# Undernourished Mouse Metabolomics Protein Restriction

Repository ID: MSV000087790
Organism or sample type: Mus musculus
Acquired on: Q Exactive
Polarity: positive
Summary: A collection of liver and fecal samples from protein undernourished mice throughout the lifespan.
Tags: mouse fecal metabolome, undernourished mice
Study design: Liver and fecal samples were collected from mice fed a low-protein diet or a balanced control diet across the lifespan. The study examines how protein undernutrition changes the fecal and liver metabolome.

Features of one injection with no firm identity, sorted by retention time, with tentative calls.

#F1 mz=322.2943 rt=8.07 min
55.0544  5 C4H7+ | 57.0699  49 C4H9+ | 71.0853  33 C5H11+ | 82.1128  5 | 85.1009  18 C6H13+ | 89.0594  100 | 107.0700  6 C4H11O3+ | 133.0856  25 | 151.0959  77 C6H15O4+ | 280.1389  5 | 305.2675  33 C17H37O4+ loss of NH3
Result: Likely 2-[2-(2-undecoxyethoxy)ethoxy]ethanol, CCCCCCCCCCCOCCOCCOCCO or a close isomer (C17H36O4, [M+NH4]+). Likely class: Organooxygen compounds. Estimated probability 0.72.
Ranked candidates for C17H36O4 [M+NH4]+: 2-[2-(2-undecoxyethoxy)ethoxy]ethanol, CCCCCCCCCCCOCCOCCOCCO (72%); other (28%)

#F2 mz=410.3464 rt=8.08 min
57.0699  35 C4H9+ | 71.0853  31 C5H11+ | 73.0646  6 C4H9O+ | 85.1008  19 C6H13+ | 89.0593  100 | 99.1165  4 C7H15+ | 133.0855  48 | 177.1116  14 | 199.2052  6 C13H27O+ | 239.1478  32 C10H23O6+ | 243.2310  10 | 393.3190  55 C21H45O6+ loss of NH3
Result: Tentatively 2-[2-[2-[2-(2-undecoxyethoxy)ethoxy]ethoxy]ethoxy]ethanol, CCCCCCCCCCCOCCOCCOCCOCCOCCO or a related isomer (C21H44O6, [M+NH4]+). Likely class: Organooxygen compounds. Estimated probability 0.57.
Ranked candidates for C21H44O6 [M+NH4]+: 2-[2-[2-[2-(2-undecoxyethoxy)ethoxy]ethoxy]ethoxy]ethanol, CCCCCCCCCCCOCCOCCOCCOCCOCCO (57%); CC(C)CCCCCCCCOCCOCCOCCOCCOCCO (6%); CCCCCCCC(C)CCOCCOCCOCCOCCOCCO (5%); CCC(C)CCCCCCCOCCOCCOCCOCCOCCO (5%); other (27%)

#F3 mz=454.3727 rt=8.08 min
57.0699  34 C4H9+ | 71.0854  22 C5H11+ | 73.0644  5 C4H9O+ | 85.1008  20 C6H13+ | 89.0594  100 C4H9O2+ | 133.0856  43 C6H13O3+ | 155.1786  5 C11H23+ | 177.1112  14 C8H17O4+ | 199.2051  5 C13H27O+ | 243.2316  10 C15H31O2+ | 283.1747  23 C12H27O7+ | 287.2585  5 | 437.3452  35 C23H49O7+ loss of NH3
Result: Tentatively CCCCCCCCCCCOCCOCCOCCOCCOCCOCCO or a related isomer (C23H48O7, [M+NH4]+). Likely class: Organooxygen compounds. Estimated probability 0.67.
Ranked candidates for C23H48O7 [M+NH4]+: CCCCCCCCCCCOCCOCCOCCOCCOCCOCCO (67%); other (33%)

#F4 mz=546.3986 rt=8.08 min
57.0701  23 C4H9+ | 71.0852  38 C5H11+ | 85.1010  22 C6H13+ | 87.0439  10 C4H7O2+ | 89.0594  100 | 121.0644  40 C8H9O+ | 133.0853  65 | 165.0912  20 C10H13O2+ | 177.1115  18 | 247.2050  15 C17H27O+ | 291.2298  26 C19H31O2+ | 335.2590  12 | 403.2291  25 | 529.3712  45 C29H53O8+ loss of NH3
Result: Tentatively CCCCCCCCCc1ccc(OCCOCCOCCOCCOCCOCCOCCO)cc1 (C29H52O8, [M+NH4]+). Likely class: Phenol ethers. Estimated probability 0.55.
Ranked candidates for C29H52O8 [M+NH4]+: CCCCCCCCCc1ccc(OCCOCCOCCOCCOCCOCCOCCO)cc1 (55%); CCCCCCC(C)(C)c1ccc(OCCOCCOCCOCCOCCOCCOCCO)cc1 (9%); CCC(C)CCC(CC)c1ccc(OCCOCCOCCOCCOCCOCCOCCO)cc1 (4%); other (32%)

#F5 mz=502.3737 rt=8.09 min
57.0699  31 C4H9+ | 71.0853  59 C5H11+ | 85.1009  20 C6H13+ | 89.0593  100 | 91.0539  15 C7H7+ | 93.0697  15 C7H9+ | 121.0644  55 C8H9O+ | 133.0856  43 | 147.0800  16 C10H11O+ | 165.0902  18 C10H13O2+ | 177.1111  20 | 291.2298  21 | 359.2049  63 C18H31O7+ | 485.3452  51 C27H49O7+ loss of NH3
Result: Tentatively CCCCCCCCCc1ccc(OCCOCCOCCOCCOCCOCCO)cc1 or a related isomer (C27H48O7, [M+NH4]+). Likely class: Benzene and substituted derivatives. Estimated probability 0.51.
Ranked candidates for C27H48O7 [M+NH4]+: CCCCCCC(C)(C)c1ccc(OCCOCCOCCOCCOCCOCCO)cc1 (21%); CCCCCCCCCc1ccc(OCCOCCOCCOCCOCCOCCO)cc1 (14%); other (65%)

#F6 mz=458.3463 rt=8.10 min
57.0699  32 C4H9+ | 71.0854  39 C5H11+ | 85.1007  26 C6H13+ | 89.0593  67 | 91.0538  7 C7H7+ | 93.0695  17 C7H9+ | 121.0643  56 C8H9O+ | 133.0854  38 | 165.0909  23 C10H13O2+ | 177.1120  11 | 209.1164  14 C12H17O3+ | 291.2300  11 | 315.1786  100 C16H27O6+ | 441.3197  40 C25H45O6+ loss of NH3
Result: Tentatively CCCCCCCCCc1ccc(OCCOCCOCCOCCOCCO)cc1 or a related isomer (C25H44O6, [M+NH4]+). Likely class: Benzene and substituted derivatives. Estimated probability 0.51.
Ranked candidates for C25H44O6 [M+NH4]+: CCCCCCC(C)(C)c1ccc(OCCOCCOCCOCCOCCO)cc1 (28%); CCCCCCCCCc1ccc(OCCOCCOCCOCCOCCO)cc1 (14%); other (58%)

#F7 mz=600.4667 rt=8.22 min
83.9911  6 | 89.0595  100 C4H9O2+ | 104.9338  6 | 133.0856  44 C6H13O3+ | 153.1069  8 | 177.1111  27 C8H17O4+ | 211.7673  7 | 415.2520  28 C18H39O10+
Result: Likely Polidocanol, CCCCCCCCCCCCOCCOCCOCCOCCOCCOCCOCCOCCOCCO or a close isomer (C30H62O10, [M+NH4]+). Likely class: Organooxygen compounds. Estimated probability 0.84.
Ranked candidates for C30H62O10 [M+NH4]+: Polidocanol, CCCCCCCCCCCCOCCOCCOCCOCCOCCOCCOCCOCCOCCO (84%); other (16%)

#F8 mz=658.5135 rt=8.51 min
74.9483  6 | 87.0443  10 C4H7O2+ | 89.0600  100 C4H9O2+ | 127.1478  6 C9H19+ | 133.0864  62 C6H13O3+ | 175.9022  6 | 177.1127  27 C8H17O4+ | 221.1411  7 | 459.2826  35
Result: Ion C33H72NO11+, likely [M+NH4]+ of C33H68O11; structure open. Likely class: Organooxygen compounds. Estimated probability 0.78.
Ranked candidates for C33H68O11 [M+NH4]+: C13-Alcohol-10-ethoxylate, CCCCCCCCCCCCCOCCOCCOCCOCCOCCOCCOCCOCCOCCOCCO (23%); CCCCCCCCCCCC(C)OCCOCCOCCOCCOCCOCCOCCOCCOCCOCCO (20%); CC(C)CCCCCCCCCCOCCOCCOCCOCCOCCOCCOCCOCCOCCOCCO (5%); other (52%)

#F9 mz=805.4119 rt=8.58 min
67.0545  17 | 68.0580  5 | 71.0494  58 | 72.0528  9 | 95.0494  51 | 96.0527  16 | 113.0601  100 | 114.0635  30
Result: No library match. Formula: undetermined. Fragments with one fitting formula: 113.0601 C6H9O2+, 95.0494 C6H7O+, 71.0494 C4H7O+, 67.0545 C5H7+.

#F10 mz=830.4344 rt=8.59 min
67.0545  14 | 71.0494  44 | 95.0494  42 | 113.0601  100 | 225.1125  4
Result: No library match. Formula: undetermined. Fragments with one fitting formula: 113.0601 C6H9O2+, 95.0494 C6H7O+, 71.0494 C4H7O+, 67.0545 C5H7+.

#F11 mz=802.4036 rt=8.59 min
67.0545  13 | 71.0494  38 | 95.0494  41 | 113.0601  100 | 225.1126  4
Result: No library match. Formula: undetermined. Fragments with one fitting formula: 113.0601 C6H9O2+, 95.0494 C6H7O+, 71.0494 C4H7O+, 67.0545 C5H7+.

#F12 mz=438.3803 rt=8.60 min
57.0702  4 C4H9+ | 89.0599  95 | 133.0863  51 | 151.0971  6 C6H15O4+ | 177.1130  10 | 239.1494  100 C10H23O6+
Result: Ion C23H52NO6+, likely [M+NH4]+ of C23H48O6; structure open. Likely class: Organooxygen compounds. Estimated probability 0.89.
Ranked candidates for C23H48O6 [M+NH4]+: 2-[2-[2-[2-(2-tridecoxyethoxy)ethoxy]ethoxy]ethoxy]ethanol, CCCCCCCCCCCCCOCCOCCOCCOCCOCCO (20%); CCCCCCCCCCCC(C)OCCOCCOCCOCCOCCO (in silico) (11%); other (69%)

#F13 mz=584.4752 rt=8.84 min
87.0443  5 C4H7O2+ | 89.0600  100 C4H9O2+ | 133.0864  42 C6H13O3+ | 177.1128  15 C8H17O4+ | 185.0582  5 | 224.1630  4 C13H22NO2+ | 284.2614  5 | 371.2284  35 C16H35O9+ | 426.4817  5 | 505.4677  5
Result: Tentatively CCCCCCCCCCCCCCOCCOCCOCCOCCOCCOCCOCCOCCO or a related isomer (C30H62O9, [M+NH4]+). Likely class: Organooxygen compounds. Estimated probability 0.59.
Ranked candidates for C30H62O9 [M+NH4]+: CCCCCCCCCCCCCCOCCOCCOCCOCCOCCOCCOCCOCCO (59%); other (41%)

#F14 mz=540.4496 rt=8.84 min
57.0703  5 C4H9+ | 71.0856  5 C5H11+ | 89.0600  100 | 98.9847  5 | 124.0325  5 | 133.0864  53 | 177.1128  17 | 221.1387  5 | 327.2028  59 C14H31O8+ | 379.3490  5
Result: Tentatively CCCCCCCCCCCCCCOCCOCCOCCOCCOCCOCCOCCO or a related isomer (C28H58O8, [M+NH4]+). Likely class: Organooxygen compounds. Estimated probability 0.61.
Ranked candidates for C28H58O8 [M+NH4]+: CCCCCCCCCCCCCCOCCOCCOCCOCCOCCOCCOCCO (61%); other (39%)

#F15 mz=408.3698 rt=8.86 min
57.0703  8 C4H9+ | 89.0600  100 | 97.0654  4 C6H9O+ | 100.9911  4 | 107.0710  6 C4H11O3+ | 133.0863  31 | 151.0970  9 C6H15O4+ | 177.1136  5 | 183.9563  5 | 195.1234  95 C8H19O5+ | 300.3603  6 | 334.2900  5
Result: Tentatively 2-[2-[2-(2-tetradecoxyethoxy)ethoxy]ethoxy]ethanol, CCCCCCCCCCCCCCOCCOCCOCCOCCO or a related isomer (C22H46O5, [M+NH4]+). Likely class: Organooxygen compounds. Estimated probability 0.63.
Ranked candidates for C22H46O5 [M+NH4]+: 2-[2-[2-(2-tetradecoxyethoxy)ethoxy]ethoxy]ethanol, CCCCCCCCCCCCCCOCCOCCOCCOCCO (63%); other (37%)

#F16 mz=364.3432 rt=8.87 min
75.9306  5 | 89.0600  57 | 105.0229  5 | 128.9638  5 | 133.0872  6 | 151.0970  100 C6H15O4+
Result: Tentatively 2-[2-(2-tetradecoxyethoxy)ethoxy]ethanol, CCCCCCCCCCCCCCOCCOCCOCCO or a related isomer (C20H42O4, [M+NH4]+). Likely class: Organooxygen compounds. Estimated probability 0.58.
Ranked candidates for C20H42O4 [M+NH4]+: 2-[2-(2-tetradecoxyethoxy)ethoxy]ethanol, CCCCCCCCCCCCCCOCCOCCOCCO (58%); other (42%)

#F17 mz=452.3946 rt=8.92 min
57.0700  5 C4H9+ | 60.8900  4 | 89.0597  100 | 133.0858  44 | 177.1115  6 | 195.1221  6 C8H19O5+ | 225.8948  4 | 239.1487  85 C10H23O6+ | 417.3338  5
Result: Likely CCCCCCCCCCCCCCOCCOCCOCCOCCOCCO or a close isomer (C24H50O6, [M+NH4]+). Likely class: Organooxygen compounds. Estimated probability 0.74.
Ranked candidates for C24H50O6 [M+NH4]+: CCCCCCCCCCCCCCOCCOCCOCCOCCOCCO (74%); other (26%)
